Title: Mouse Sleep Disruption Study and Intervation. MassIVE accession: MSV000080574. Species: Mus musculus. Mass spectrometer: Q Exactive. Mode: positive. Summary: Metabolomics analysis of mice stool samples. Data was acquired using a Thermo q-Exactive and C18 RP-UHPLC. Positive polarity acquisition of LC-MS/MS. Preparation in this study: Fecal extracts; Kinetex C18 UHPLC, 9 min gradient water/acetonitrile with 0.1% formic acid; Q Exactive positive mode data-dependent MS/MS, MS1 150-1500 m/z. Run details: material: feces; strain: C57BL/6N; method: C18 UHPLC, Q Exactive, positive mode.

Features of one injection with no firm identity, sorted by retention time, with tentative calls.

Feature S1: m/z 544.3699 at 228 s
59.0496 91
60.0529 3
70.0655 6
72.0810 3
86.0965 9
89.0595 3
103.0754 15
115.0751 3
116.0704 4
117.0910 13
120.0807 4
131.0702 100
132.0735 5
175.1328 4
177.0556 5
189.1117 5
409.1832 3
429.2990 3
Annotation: Small ions: 86.0965 C5H12N+, 70.0655 C4H8N+, 59.0496 C3H7O+. Ranked ion formulas (unconfirmed): C25H54NO11+, score 0.15. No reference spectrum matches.

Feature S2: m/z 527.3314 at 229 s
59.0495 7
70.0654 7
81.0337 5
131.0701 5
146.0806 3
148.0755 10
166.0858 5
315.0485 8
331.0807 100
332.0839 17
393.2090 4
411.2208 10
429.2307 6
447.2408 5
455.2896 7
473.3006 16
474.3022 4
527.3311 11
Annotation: Ion formula probably C27H47N2O8+. This scan alone may not settle the call. Much of the strong signal is not assigned to this ion.

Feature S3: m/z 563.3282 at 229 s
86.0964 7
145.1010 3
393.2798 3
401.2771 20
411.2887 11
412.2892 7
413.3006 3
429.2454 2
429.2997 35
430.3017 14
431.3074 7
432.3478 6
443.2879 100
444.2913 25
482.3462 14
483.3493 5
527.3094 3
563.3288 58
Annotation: Mass differences fit C6H10O5 to 401.2771. Small ions: 86.0964 C5H12N+. No confident formula. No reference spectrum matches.

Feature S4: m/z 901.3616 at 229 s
70.0655 75 C4H8N+
72.0810 35 C4H10N+
84.0444 10 C4H6NO+
86.0965 59 C5H12N+
107.0855 11 C8H11+
112.0757 100 C6H10NO+
112.1119 37 C7H14N+
114.0913 39 C6H12NO+
120.0803 13 C8H10N+
129.1384 71 C7H17N2+
366.1349 11
377.2809 11
394.3095 38
395.2907 42
412.3214 50 C27H42NO2+
430.3337 28
448.3421 30
901.3583 39 C48H54N4NaO12+ precursor
Annotation: C48H54N4NaO12+; most likely C48H54N4O12 as [M+Na]+. No structure assigned. Another ion of the same compound would help confirm this.

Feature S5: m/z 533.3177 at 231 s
86.0963 4
140.0681 18 C5H11NNaO2+
142.9384 32
362.2324 8
401.2760 16 C22H38N2NaO3+
402.2809 5
411.2211 3
413.2757 5 C23H38N2NaO3+
417.2350 2
425.2781 2
429.2326 4
443.2876 100
444.2911 27
447.2416 15
465.2521 14
533.3164 37 C27H46N2NaO7+ precursor
Annotation: Ion formula probably C27H46N2NaO7+. Another ion of the same compound would help confirm this.

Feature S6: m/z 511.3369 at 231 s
67.0545 11 C5H7+
70.0654 13 C4H8N+
72.0810 13 C4H10N+
81.0335 7 C5H5O+
81.0700 13 C6H9+
96.0443 7 C5H6NO+
150.0912 79 C9H12NO+
151.0755 11 C9H11O2+
151.0946 6
163.0753 7 C10H11O2+
344.2583 13 C22H34NO2+
413.2659 19
439.2952 64 C27H39N2O3+ (loss of H8O4)
440.2979 19
457.3055 100 C27H41N2O4+ (loss of 3 H2O)
458.3087 32
493.3264 12 C27H45N2O6+ (loss of H2O)
511.3383 29 C27H47N2O7+ precursor
Annotation: C27H47N2O7+; most likely C27H46N2O7 as [M+H]+. No structure assigned. This scan alone may not settle the call.

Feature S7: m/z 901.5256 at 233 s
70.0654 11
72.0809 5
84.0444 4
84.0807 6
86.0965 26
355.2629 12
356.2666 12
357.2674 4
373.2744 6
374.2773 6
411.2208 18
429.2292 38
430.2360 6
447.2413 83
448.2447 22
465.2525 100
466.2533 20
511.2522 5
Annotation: Small ions: 86.0965 C5H12N+, 84.0807 C5H10N+, 70.0654 C4H8N+. No confident formula. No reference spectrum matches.

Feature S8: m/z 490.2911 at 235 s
69.0702 4 C5H9+
70.0654 5 C4H8N+
86.0965 100 C5H12N+
87.0999 5
116.0706 32 C5H10NO2+
229.1547 9 C11H21N2O3+
234.1488 31 C14H20NO2+
235.1524 5
262.1435 16 C15H20NO3+
263.1465 2
375.2288 2
437.3401 3
Annotation: C26H40N3O6+; most likely C26H39N3O6 as [M+H]+. No structure assigned.

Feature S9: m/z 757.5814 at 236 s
67.0546 3
70.0648 3
72.0811 26 C4H10N+
81.0700 5 C6H9+
147.0803 4
163.0755 5 C10H11O2+
175.0755 6 C11H11O2+
227.1796 4
245.1898 10 C17H25O+
255.1741 5 C18H23O+
273.1845 8 C18H25O2+
290.2111 9 C18H28NO2+
344.2583 30 C22H34NO2+
345.2617 7
361.2849 95 C22H37N2O2+
362.2888 18
379.2956 100 C22H39N2O3+
380.2983 22
Annotation: Ion formula probably C44H77N4O6+.

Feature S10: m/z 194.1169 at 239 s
58.0656 13 C3H8N+
59.0495 2 C3H7O+
81.0699 2 C6H9+
89.0598 5
105.0698 2 C8H9+ (loss of C3H7NO2)
107.0489 2 C7H7O+ (loss of C4H9NO)
135.0439 40 C8H7O2+ (loss of C3H9N)
135.1166 2 C10H15+ (loss of CHNO2)
136.0476 4
138.0661 2
145.0283 9
149.0597 2 C9H9O2+ (loss of C2H7N)
152.1070 39 C9H14NO+ (loss of C2H2O)
153.1108 4
177.0544 14
180.1018 27 C10H14NO2+ (loss of CH2)
181.1053 3
194.1174 100 C11H16NO2+ precursor
Annotation: Ion formula probably C11H16NO2+.

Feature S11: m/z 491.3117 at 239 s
69.0703 8 C5H9+
82.0651 8 C5H8N+
84.0809 100 C5H10N+
86.0965 19 C5H12N+
100.1120 13 C6H14N+
128.0706 22 C6H10NO2+
128.1068 16 C7H14NO+
130.0862 45 C6H12NO2+
166.1591 20 C11H20N+
183.1856 21 C11H23N2+
255.1699 35 C13H23N2O3+
327.1950 18 C21H27O3+
405.2371 11 C22H33N2O5+ (loss of C5H10O)
410.2691 9 C26H36NO3+ (loss of CH7NO3)
455.2894 9 C27H39N2O4+ (loss of 2 H2O)
473.3008 80 C27H41N2O5+ (loss of H2O)
474.3033 28
491.3096 19 C27H43N2O6+ precursor
Annotation: Ion formula probably C27H43N2O6+.

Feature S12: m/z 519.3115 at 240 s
72.0811 2
81.0699 2
95.0854 3 C7H11+
105.0695 2
109.0643 2
109.1012 2
121.1019 4 C9H13+
130.0861 2
140.0679 17
159.1166 2
213.1644 2
305.2460 3 C18H34NaO2+
369.2796 22
387.2876 11
447.2929 63
448.2960 19
483.2887 2
519.3130 100 C24H48NaO10+ precursor
Annotation: C24H48NaO10+; most likely C24H48O10 as [M+Na]+. No structure assigned. Another ion of the same compound would help confirm this.

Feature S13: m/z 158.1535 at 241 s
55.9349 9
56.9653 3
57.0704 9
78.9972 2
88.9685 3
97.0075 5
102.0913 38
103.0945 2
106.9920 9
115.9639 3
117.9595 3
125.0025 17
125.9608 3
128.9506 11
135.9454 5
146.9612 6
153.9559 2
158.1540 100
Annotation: C9H20NO+; most likely C9H19NO as [M+H]+. No structure assigned.

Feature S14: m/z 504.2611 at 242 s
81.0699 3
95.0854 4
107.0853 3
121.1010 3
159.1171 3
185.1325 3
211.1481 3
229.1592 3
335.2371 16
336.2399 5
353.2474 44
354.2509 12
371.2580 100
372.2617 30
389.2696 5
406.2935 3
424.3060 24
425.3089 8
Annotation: Ion formula probably C24H42NO8S+.

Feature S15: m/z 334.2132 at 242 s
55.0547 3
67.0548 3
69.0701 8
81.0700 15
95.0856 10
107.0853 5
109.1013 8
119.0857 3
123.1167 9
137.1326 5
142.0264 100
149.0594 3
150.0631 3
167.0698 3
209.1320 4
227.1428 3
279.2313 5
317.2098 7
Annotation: Ion formula probably C18H28N3O3+. The call may need more than this one scan. Much of the strong signal is not assigned to this ion.

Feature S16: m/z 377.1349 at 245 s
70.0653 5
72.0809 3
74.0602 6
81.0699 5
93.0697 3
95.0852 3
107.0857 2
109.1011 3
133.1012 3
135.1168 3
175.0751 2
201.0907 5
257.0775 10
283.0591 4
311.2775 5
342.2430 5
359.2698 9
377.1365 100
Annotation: Small ions: 135.1168 C10H15+, 133.1012 C10H13+, 109.1011 C8H13+, 107.0857 C8H11+, 95.0852 C7H11+, 93.0697 C7H9+, 81.0699 C6H9+, 74.0602 C3H8NO+, 72.0809 C4H10N+, 70.0653 C4H8N+. No confident formula. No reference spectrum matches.

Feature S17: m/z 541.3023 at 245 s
59.0496 19 C3H7O+
70.0654 9 C4H8N+
116.0706 47 C5H10NO2+
120.0807 28 C8H10N+
122.0598 11 C7H8NO+
131.0701 22 C6H11O3+
138.0912 70 C8H12NO+
140.1067 15 C8H14NO+
207.1489 18 C12H19N2O+
235.1440 11 C13H19N2O2+
251.1752 100 C14H23N2O2+
252.1790 16
263.1385 18 C14H19N2O3+
279.1696 48 C15H23N2O3+
280.1737 9
426.2378 23 C24H32N3O4+
427.2403 7
541.3036 14 C29H41N4O6+ precursor
Annotation: C29H41N4O6+; most likely C29H40N4O6 as [M+H]+. No structure assigned.

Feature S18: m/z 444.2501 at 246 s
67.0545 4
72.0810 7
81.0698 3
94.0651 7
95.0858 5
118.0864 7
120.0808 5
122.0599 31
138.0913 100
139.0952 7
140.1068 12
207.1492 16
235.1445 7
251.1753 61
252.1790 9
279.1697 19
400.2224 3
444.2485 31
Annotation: Small ions: 118.0864 C5H12NO2+, 94.0651 C6H8N+, 72.0810 C4H10N+. Ranked ion formulas (unconfirmed): C24H34N3O5+, score 0.09. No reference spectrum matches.

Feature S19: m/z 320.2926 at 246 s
58.0656 11 C3H8N+
69.0702 3 C5H9+
81.0699 3 C6H9+
83.0858 1
91.0542 40 C7H7+
92.0576 4
93.0696 2 C7H9+
95.0856 5 C7H11+
107.0853 3 C8H11+
109.1009 4 C8H13+
113.0959 2 C7H13O+
119.0854 1
121.1010 2 C9H13+
177.0544 2
212.2370 5 C14H30N+
228.2322 17 C14H30NO+ (loss of C7H8)
229.2356 3
320.2942 100 C21H38NO+ precursor
Annotation: C21H38NO+; most likely C21H38NO as [M]+. No structure assigned. Likely class: Benzene and substituted derivatives.
Possible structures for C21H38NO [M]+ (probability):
  benzyl-(12-hydroxydodecyl)-dimethylazanium, C[N+](C)(CCCCCCCCCCCCO)Cc1ccccc1: 0.48
  benzyl-(2-hydroxydodecyl)-dimethylazanium, CCCCCCCCCCC(O)C[N+](C)(C)Cc1ccccc1: 0.12
  benzyl-(11-hydroxydodecyl)-dimethylazanium, CC(O)CCCCCCCCCC[N+](C)(C)Cc1ccccc1: 0.10
  something else: 0.30

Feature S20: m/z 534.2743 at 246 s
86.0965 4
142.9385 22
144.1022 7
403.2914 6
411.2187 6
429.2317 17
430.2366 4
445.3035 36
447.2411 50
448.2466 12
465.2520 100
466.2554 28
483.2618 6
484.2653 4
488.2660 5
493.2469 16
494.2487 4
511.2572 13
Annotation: Small ions: 144.1022 C7H14NO2+. Ranked ion formulas (unconfirmed): C25H44NO9S+, score 0.08. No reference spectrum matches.

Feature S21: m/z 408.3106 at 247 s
81.0700 6 C6H9+
95.0855 5 C7H11+
105.0699 4 C8H9+
107.0854 6 C8H11+
119.0856 4 C9H11+
133.1013 4 C10H13+
145.1010 5 C11H13+
159.1167 6 C12H15+
213.1637 9 C16H21+
227.1793 5
241.1948 5
245.1533 5
319.2423 4 C24H31+ (loss of H11NO4)
337.2522 6 C24H33O+ (loss of H9NO3)
355.2631 100 C24H35O2+ (loss of 2 H2O + NH3)
356.2664 30
373.2737 30 C24H37O3+ (loss of H2O + NH3)
374.2774 8
Annotation: Tentatively 7alpha-hydroxy-3-oxo-5beta-cholan-24-oate, CC(CCC(=O)O)C1CCC2C3C(O)CC4CC(=O)CCC4(C)C3CCC12C or a related isomer (C24H38O4, [M+NH4]+). Likely class: Steroids and steroid derivatives.
Possible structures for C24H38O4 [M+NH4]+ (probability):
  Apocholic acid, CC(CCC(=O)O)C1CCC2=C3CCC4CC(O)CCC4(C)C3CC(O)C21C: 0.30
  7alpha-hydroxy-3-oxo-5beta-cholan-24-oate, CC(CCC(=O)O)C1CCC2C3C(O)CC4CC(=O)CCC4(C)C3CCC12C: 0.12
  something else: 0.58

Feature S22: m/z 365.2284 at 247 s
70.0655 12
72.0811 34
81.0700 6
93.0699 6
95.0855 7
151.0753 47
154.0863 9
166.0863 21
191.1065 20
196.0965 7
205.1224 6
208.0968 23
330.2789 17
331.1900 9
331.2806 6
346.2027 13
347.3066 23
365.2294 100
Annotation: Small ions: 95.0855 C7H11+, 93.0699 C7H9+, 81.0700 C6H9+, 72.0811 C4H10N+, 70.0655 C4H8N+. No confident formula. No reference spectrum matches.

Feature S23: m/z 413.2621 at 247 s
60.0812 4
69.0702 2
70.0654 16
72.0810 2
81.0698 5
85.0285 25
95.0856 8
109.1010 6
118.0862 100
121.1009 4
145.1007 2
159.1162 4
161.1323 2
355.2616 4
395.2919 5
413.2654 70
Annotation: Small ions: 118.0862 C5H12NO2+, 109.1010 C8H13+, 95.0856 C7H11+, 85.0285 C4H5O2+, 81.0698 C6H9+, 70.0654 C4H8N+. Ranked ion formulas (unconfirmed): C21H37N2O6+, score 0.08. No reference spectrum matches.

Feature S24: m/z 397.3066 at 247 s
67.0544 6 C5H7+
69.0700 8 C5H9+
70.0655 52 C4H8N+
84.0807 8 C5H10N+
86.0964 6 C5H12N+
87.0918 25 C4H11N2+
88.0758 8 C4H10NO+
95.0854 10 C7H11+
107.0852 6 C8H11+
109.1009 7 C8H13+
221.0810 12
239.0914 14
279.2319 6 C18H31O2+
332.2585 15 C21H34NO2+ (loss of CH7NO2)
361.2841 20 C22H37N2O2+ (loss of 2 H2O)
379.2931 33 C22H39N2O3+ (loss of H2O)
380.2961 11
397.3035 100 C22H41N2O4+ precursor
Annotation: Ion formula probably C22H41N2O4+.

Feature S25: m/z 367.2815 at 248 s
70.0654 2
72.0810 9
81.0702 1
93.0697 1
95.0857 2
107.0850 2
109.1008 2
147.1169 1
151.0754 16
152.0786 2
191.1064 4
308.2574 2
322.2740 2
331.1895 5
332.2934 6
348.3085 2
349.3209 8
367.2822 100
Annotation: Small ions: 147.1169 C11H15+, 109.1008 C8H13+, 107.0850 C8H11+, 95.0857 C7H11+, 93.0697 C7H9+, 81.0702 C6H9+, 72.0810 C4H10N+, 70.0654 C4H8N+. No confident formula. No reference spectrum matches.
